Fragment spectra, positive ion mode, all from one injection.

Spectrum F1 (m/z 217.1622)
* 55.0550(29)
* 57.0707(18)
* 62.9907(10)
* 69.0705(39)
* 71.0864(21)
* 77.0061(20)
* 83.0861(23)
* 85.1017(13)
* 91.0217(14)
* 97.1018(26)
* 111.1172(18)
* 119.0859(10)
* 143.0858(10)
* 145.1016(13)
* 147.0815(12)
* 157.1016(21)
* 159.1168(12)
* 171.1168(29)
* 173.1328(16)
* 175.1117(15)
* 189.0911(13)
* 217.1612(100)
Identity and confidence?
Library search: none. No confident formula. Fragments with one fitting formula: 111.1172 C8H15+, 97.1018 C7H13+, 85.1017 C6H13+, 83.0861 C6H11+, 69.0705 C5H9+. Observed at 483 s.

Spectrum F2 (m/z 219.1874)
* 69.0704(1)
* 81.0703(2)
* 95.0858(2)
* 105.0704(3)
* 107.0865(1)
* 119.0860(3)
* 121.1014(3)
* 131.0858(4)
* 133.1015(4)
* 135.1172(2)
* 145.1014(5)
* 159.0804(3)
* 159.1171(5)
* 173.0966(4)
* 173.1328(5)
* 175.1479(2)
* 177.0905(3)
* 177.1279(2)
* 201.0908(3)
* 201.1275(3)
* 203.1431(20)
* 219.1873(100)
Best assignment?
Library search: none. No confident formula. Fragments with one fitting formula: 173.1328 C13H17+, 159.1171 C12H15+, 145.1014 C11H13+, 135.1172 C10H15+, 133.1015 C10H13+, 131.0858 C10H11+, 121.1014 C9H13+, 119.0860 C9H11+, 105.0704 C8H9+, 95.0858 C7H11+, 81.0703 C6H9+, 69.0704 C5H9+. Observed at 482 s.

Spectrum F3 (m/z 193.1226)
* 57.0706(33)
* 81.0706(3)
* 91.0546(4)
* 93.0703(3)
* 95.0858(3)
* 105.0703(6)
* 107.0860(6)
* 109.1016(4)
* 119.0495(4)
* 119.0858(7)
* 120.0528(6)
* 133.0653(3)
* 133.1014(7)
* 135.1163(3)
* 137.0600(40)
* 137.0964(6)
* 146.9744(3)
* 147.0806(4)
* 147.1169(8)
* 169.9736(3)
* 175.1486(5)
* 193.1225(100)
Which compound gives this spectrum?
Likely formula C12H16O2 ([M+H]+, ion C12H17O2+). (p = 0.75). Observed at 484 s.
Annotated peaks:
193.1225 precursor
147.1169 C11H15+ (CH2O2 lost)
147.0806 C10H11O+ (C2H6O lost)
137.0964 C9H13O+ (C3H4O lost)
137.0600 C8H9O2+ (C4H8 lost)
135.1163 C10H15+ (C2H2O2 lost)
133.1014 C10H13+ (C2H4O2 lost)
133.0653 C9H9O+ (C3H8O lost)
119.0858 C9H11+ (C3H6O2 lost)
119.0495 C8H7O+ (C4H10O lost)
109.1016 C8H13+ (C4H4O2 lost)
107.0860 C8H11+ (C4H6O2 lost)
105.0703 C8H9+ (C4H8O2 lost)
95.0858 C7H11+ (C5H6O2 lost)
93.0703 C7H9+
91.0546 C7H7+
81.0706 C6H9+
57.0706 C4H9+

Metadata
Source given for the study: environmental samples
Instrument: Q Exactive
Preparation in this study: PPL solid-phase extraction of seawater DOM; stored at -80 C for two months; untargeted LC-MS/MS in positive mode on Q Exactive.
Setting: shipboard incubation experiment
Material: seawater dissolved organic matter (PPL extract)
Method: LC-MS/MS positive mode, Q Exactive
Dataset: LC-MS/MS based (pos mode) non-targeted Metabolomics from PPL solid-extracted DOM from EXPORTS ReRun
Tags: dom, EXPORTS, Marine Metabolomics
